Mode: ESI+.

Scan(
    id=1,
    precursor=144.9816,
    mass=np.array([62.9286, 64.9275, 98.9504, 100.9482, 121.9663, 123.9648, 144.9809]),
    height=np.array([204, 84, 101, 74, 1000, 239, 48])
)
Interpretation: Reads as inorganic or metal-containing ion. Estimated probability 0.80. RT 953 s.

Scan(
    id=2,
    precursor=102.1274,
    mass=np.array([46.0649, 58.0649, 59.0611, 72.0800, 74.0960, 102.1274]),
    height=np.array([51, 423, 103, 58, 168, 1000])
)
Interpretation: [M+H]+ of C6H15N, probably Triethylamine, CCN(CC)CC. Likely class: Organonitrogen compounds. Estimated probability 0.82. RT 939 s.
Assigned peaks: 102.1274: C6H16N+ (precursor); 74.0960: C4H12N+ loss of C2H4; 72.0800: C4H10N+ loss of C2H6; 58.0649: C3H8N+ loss of C3H8; 46.0649: C2H8N+ loss of C4H8
Possible structures for C6H15N [M+H]+ (probability): Triethylamine, CCN(CC)CC: 82%; other: 18%

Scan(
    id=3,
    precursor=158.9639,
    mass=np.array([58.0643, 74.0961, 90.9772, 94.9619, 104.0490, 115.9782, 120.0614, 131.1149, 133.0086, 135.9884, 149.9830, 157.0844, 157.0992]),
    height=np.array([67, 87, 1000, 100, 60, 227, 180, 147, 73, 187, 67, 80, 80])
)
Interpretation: Reads as inorganic or metal-containing ion. This scan alone may not settle the call. Estimated probability 0.72. RT 952 s.

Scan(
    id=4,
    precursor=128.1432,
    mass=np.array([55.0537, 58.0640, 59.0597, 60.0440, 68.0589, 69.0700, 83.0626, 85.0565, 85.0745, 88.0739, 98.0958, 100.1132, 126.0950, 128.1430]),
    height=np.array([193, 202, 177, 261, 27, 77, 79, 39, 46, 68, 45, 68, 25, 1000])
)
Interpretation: The ion is C8H18N+. This scan alone may not settle the call. RT 945 s.

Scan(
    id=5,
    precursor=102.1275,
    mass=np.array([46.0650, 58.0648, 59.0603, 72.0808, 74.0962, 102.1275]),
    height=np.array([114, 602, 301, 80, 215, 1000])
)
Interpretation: [M+H]+ of C6H15N, probably Triethylamine, CCN(CC)CC. Estimated probability 0.82. RT 951 s.
Assigned peaks: 102.1275: C6H16N+ (precursor); 74.0962: C4H12N+ loss of C2H4; 72.0808: C4H10N+ loss of C2H6; 58.0648: C3H8N+ loss of C3H8; 46.0650: C2H8N+ loss of C4H8
Possible structures for C6H15N [M+H]+ (probability): Triethylamine, CCN(CC)CC: 82%; other: 18%

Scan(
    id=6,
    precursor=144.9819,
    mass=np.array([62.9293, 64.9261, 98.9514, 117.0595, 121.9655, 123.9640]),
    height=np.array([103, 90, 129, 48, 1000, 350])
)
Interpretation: Reads as inorganic or metal-containing ion. Estimated probability 0.80. RT 954 s.

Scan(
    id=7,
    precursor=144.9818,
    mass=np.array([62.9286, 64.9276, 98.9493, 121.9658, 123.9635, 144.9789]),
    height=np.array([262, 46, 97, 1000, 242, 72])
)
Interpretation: Reads as inorganic or metal-containing ion. Estimated probability 0.80. RT 953 s.

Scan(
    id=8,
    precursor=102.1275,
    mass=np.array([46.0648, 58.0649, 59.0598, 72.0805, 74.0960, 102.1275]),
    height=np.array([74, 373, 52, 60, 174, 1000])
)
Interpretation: [M+H]+ of C6H15N, probably Triethylamine, CCN(CC)CC. Likely class: Organonitrogen compounds. Estimated probability 0.82. RT 934 s.
Assigned peaks: 102.1275: C6H16N+ (precursor); 74.0960: C4H12N+ loss of C2H4; 72.0805: C4H10N+ loss of C2H6; 58.0649: C3H8N+ loss of C3H8; 46.0648: C2H8N+ loss of C4H8
Possible structures for C6H15N [M+H]+ (probability): Triethylamine, CCN(CC)CC: 82%; other: 18%

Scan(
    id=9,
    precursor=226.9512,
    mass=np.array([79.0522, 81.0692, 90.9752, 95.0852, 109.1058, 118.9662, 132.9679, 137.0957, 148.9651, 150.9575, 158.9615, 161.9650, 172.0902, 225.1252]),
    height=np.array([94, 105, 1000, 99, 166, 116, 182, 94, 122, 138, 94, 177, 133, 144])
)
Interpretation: No confident formula. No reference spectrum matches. RT 950 s.

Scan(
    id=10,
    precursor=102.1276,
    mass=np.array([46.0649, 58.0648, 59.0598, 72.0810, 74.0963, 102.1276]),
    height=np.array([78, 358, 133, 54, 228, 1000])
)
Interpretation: [M+H]+ of C6H15N, probably Triethylamine, CCN(CC)CC. Likely class: Organonitrogen compounds. Estimated probability 0.82. RT 935 s.
Assigned peaks: 102.1276: C6H16N+ (precursor); 74.0963: C4H12N+ loss of C2H4; 72.0810: C4H10N+ loss of C2H6; 58.0648: C3H8N+ loss of C3H8; 46.0649: C2H8N+ loss of C4H8
Possible structures for C6H15N [M+H]+ (probability): Triethylamine, CCN(CC)CC: 82%; other: 18%

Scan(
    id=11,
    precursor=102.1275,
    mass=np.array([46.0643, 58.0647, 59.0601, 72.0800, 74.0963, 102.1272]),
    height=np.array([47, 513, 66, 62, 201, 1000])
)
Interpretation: [M+H]+ of C6H15N, probably Triethylamine, CCN(CC)CC. Likely class: Organonitrogen compounds. Estimated probability 0.82. RT 938 s.
Assigned peaks: 102.1272: C6H16N+ (precursor); 74.0963: C4H12N+ loss of C2H4; 72.0800: C4H10N+ loss of C2H6; 58.0647: C3H8N+ loss of C3H8; 46.0643: C2H8N+ loss of C4H8
Possible structures for C6H15N [M+H]+ (probability): Triethylamine, CCN(CC)CC: 82%; other: 18%

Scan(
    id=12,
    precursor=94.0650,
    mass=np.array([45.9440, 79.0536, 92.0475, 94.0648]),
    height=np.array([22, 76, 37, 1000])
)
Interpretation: The ion is C6H8N+. RT 944 s.

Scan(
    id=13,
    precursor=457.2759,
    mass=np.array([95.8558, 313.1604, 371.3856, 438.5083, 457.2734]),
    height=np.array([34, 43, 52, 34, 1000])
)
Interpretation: Tentative composition C22H42NaO8+. RT 940 s.

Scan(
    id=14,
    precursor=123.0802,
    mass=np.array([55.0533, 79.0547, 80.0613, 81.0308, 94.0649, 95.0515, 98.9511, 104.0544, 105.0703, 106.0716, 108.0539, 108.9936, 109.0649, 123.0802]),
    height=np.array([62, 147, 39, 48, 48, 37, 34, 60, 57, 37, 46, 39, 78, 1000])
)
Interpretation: Precursor loses H2O to 105.0703. By mass alone: 105.0703 C8H9+, 94.0649 C6H8N+, 79.0547 C6H7+, 55.0533 C4H7+. No confident formula. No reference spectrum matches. RT 942 s.

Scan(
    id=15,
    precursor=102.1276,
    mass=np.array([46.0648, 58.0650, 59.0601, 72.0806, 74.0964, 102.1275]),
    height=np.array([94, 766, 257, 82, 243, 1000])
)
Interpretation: [M+H]+ of C6H15N, probably Triethylamine, CCN(CC)CC. Likely class: Organonitrogen compounds. Estimated probability 0.82. RT 962 s.
Assigned peaks: 102.1275: C6H16N+ (precursor); 74.0964: C4H12N+ loss of C2H4; 72.0806: C4H10N+ loss of C2H6; 58.0650: C3H8N+ loss of C3H8; 46.0648: C2H8N+ loss of C4H8
Possible structures for C6H15N [M+H]+ (probability): Triethylamine, CCN(CC)CC: 82%; other: 18%

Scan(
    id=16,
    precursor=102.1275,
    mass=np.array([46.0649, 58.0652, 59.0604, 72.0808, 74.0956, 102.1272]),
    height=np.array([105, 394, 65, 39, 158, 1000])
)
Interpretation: [M+H]+ of C6H15N, probably Triethylamine, CCN(CC)CC. Likely class: Organonitrogen compounds. Estimated probability 0.82. RT 935 s.
Assigned peaks: 102.1272: C6H16N+ (precursor); 74.0956: C4H12N+ loss of C2H4; 72.0808: C4H10N+ loss of C2H6; 58.0652: C3H8N+ loss of C3H8; 46.0649: C2H8N+ loss of C4H8
Possible structures for C6H15N [M+H]+ (probability): Triethylamine, CCN(CC)CC: 82%; other: 18%

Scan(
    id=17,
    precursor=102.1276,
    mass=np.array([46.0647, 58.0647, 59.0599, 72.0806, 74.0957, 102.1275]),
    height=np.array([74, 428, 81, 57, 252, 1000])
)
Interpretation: [M+H]+ of C6H15N, probably Triethylamine, CCN(CC)CC. Likely class: Organonitrogen compounds. Estimated probability 0.82. RT 937 s.
Assigned peaks: 102.1275: C6H16N+ (precursor); 74.0957: C4H12N+ loss of C2H4; 72.0806: C4H10N+ loss of C2H6; 58.0647: C3H8N+ loss of C3H8; 46.0647: C2H8N+ loss of C4H8
Possible structures for C6H15N [M+H]+ (probability): Triethylamine, CCN(CC)CC: 82%; other: 18%

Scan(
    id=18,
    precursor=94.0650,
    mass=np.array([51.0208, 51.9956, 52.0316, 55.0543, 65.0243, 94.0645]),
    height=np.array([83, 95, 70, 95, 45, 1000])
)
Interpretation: The ion is C6H8N+. RT 941 s.

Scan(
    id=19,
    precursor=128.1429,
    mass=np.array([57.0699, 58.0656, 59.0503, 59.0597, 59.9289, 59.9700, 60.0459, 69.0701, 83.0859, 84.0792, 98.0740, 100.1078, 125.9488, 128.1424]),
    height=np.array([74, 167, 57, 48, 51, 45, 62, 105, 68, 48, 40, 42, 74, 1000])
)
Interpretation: C8H18N+; most likely C8H17N as [M+H]+. No structure assigned. RT 933 s.

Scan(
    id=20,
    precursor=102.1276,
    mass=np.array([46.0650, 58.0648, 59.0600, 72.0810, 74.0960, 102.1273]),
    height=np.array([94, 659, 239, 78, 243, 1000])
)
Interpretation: [M+H]+ of C6H15N, probably Triethylamine, CCN(CC)CC. Likely class: Organonitrogen compounds. Estimated probability 0.82. RT 949 s.
Assigned peaks: 102.1273: C6H16N+ (precursor); 74.0960: C4H12N+ loss of C2H4; 72.0810: C4H10N+ loss of C2H6; 58.0648: C3H8N+ loss of C3H8; 46.0650: C2H8N+ loss of C4H8
Possible structures for C6H15N [M+H]+ (probability): Triethylamine, CCN(CC)CC: 82%; other: 18%

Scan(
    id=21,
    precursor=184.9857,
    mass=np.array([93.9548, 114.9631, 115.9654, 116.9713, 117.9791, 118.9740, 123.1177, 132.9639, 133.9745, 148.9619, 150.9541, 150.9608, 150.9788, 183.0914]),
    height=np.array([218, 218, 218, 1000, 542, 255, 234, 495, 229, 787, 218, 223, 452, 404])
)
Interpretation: Reads as inorganic or metal-containing ion. This scan alone may not settle the call. Estimated probability 0.78. RT 934 s.

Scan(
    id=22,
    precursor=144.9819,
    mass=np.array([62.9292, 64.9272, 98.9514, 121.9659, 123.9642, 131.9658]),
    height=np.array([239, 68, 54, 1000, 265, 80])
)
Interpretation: Reads as inorganic or metal-containing ion. Estimated probability 0.80. RT 942 s.

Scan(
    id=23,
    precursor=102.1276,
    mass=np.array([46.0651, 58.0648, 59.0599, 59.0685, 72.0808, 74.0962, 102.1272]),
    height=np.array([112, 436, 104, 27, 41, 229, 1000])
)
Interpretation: [M+H]+ of C6H15N, probably Triethylamine, CCN(CC)CC. Estimated probability 0.82. RT 941 s.
Assigned peaks: 102.1272: C6H16N+ (precursor); 74.0962: C4H12N+ loss of C2H4; 72.0808: C4H10N+ loss of C2H6; 58.0648: C3H8N+ loss of C3H8; 46.0651: C2H8N+ loss of C4H8
Possible structures for C6H15N [M+H]+ (probability): Triethylamine, CCN(CC)CC: 82%; other: 18%

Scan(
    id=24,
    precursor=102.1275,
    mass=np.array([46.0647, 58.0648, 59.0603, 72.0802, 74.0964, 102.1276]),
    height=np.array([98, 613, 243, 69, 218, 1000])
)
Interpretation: [M+H]+ of C6H15N, probably Triethylamine, CCN(CC)CC. Likely class: Organonitrogen compounds. Estimated probability 0.82. RT 950 s.
Assigned peaks: 102.1276: C6H16N+ (precursor); 74.0964: C4H12N+ loss of C2H4; 72.0802: C4H10N+ loss of C2H6; 58.0648: C3H8N+ loss of C3H8; 46.0647: C2H8N+ loss of C4H8
Possible structures for C6H15N [M+H]+ (probability): Triethylamine, CCN(CC)CC: 82%; other: 18%

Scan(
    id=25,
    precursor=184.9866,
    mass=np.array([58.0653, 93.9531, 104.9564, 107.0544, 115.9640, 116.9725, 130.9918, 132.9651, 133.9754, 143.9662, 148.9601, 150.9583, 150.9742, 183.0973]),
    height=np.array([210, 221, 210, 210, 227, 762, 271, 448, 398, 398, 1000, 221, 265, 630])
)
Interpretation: No confident formula. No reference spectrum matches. RT 945 s.

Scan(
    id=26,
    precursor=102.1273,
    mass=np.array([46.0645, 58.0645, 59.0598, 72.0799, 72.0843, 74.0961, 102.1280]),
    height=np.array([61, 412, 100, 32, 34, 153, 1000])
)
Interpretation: [M+H]+ of C6H15N, probably Triethylamine, CCN(CC)CC. Likely class: Organonitrogen compounds. Estimated probability 0.82. RT 937 s.
Assigned peaks: 102.1280: C6H16N+ (precursor); 74.0961: C4H12N+ loss of C2H4; 72.0799: C4H10N+ loss of C2H6; 58.0645: C3H8N+ loss of C3H8; 46.0645: C2H8N+ loss of C4H8
Possible structures for C6H15N [M+H]+ (probability): Triethylamine, CCN(CC)CC: 82%; other: 18%

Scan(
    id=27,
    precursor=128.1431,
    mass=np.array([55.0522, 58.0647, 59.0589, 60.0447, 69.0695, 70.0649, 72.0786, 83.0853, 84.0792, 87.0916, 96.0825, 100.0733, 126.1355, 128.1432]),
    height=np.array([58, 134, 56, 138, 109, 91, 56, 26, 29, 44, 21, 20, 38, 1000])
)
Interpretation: Precursor loses C2H7N to 83.0853, C3H9N to 69.0695. By mass alone: 83.0853 C6H11+, 70.0649 C4H8N+, 69.0695 C5H9+, 58.0647 C3H8N+. Possible markers: 70.0649 (proline immonium). No confident formula. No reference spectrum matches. RT 945 s.

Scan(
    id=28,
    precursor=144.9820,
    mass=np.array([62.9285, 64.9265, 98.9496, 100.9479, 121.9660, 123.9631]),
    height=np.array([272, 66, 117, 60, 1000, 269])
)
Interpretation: Reads as inorganic or metal-containing ion. Estimated probability 0.80. RT 941 s.

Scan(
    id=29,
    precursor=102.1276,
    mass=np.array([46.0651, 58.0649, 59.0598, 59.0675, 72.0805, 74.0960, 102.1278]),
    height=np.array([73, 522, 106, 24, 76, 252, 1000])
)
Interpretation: [M+H]+ of C6H15N, probably Triethylamine, CCN(CC)CC. Likely class: Organonitrogen compounds. Estimated probability 0.82. RT 936 s.
Assigned peaks: 102.1278: C6H16N+ (precursor); 74.0960: C4H12N+ loss of C2H4; 72.0805: C4H10N+ loss of C2H6; 58.0649: C3H8N+ loss of C3H8; 46.0651: C2H8N+ loss of C4H8
Possible structures for C6H15N [M+H]+ (probability): Triethylamine, CCN(CC)CC: 82%; other: 18%

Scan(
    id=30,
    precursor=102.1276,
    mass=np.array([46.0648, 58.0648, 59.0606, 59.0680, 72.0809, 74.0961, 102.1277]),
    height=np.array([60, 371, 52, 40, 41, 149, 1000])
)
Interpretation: [M+H]+ of C6H15N, probably Triethylamine, CCN(CC)CC. Likely class: Organonitrogen compounds. Estimated probability 0.82. RT 940 s.
Assigned peaks: 102.1277: C6H16N+ (precursor); 74.0961: C4H12N+ loss of C2H4; 72.0809: C4H10N+ loss of C2H6; 58.0648: C3H8N+ loss of C3H8; 46.0648: C2H8N+ loss of C4H8
Possible structures for C6H15N [M+H]+ (probability): Triethylamine, CCN(CC)CC: 82%; other: 18%

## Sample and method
Species: Dictyotales
Mass spectrometer: UHPLC-ESI-MS qTof
Preparation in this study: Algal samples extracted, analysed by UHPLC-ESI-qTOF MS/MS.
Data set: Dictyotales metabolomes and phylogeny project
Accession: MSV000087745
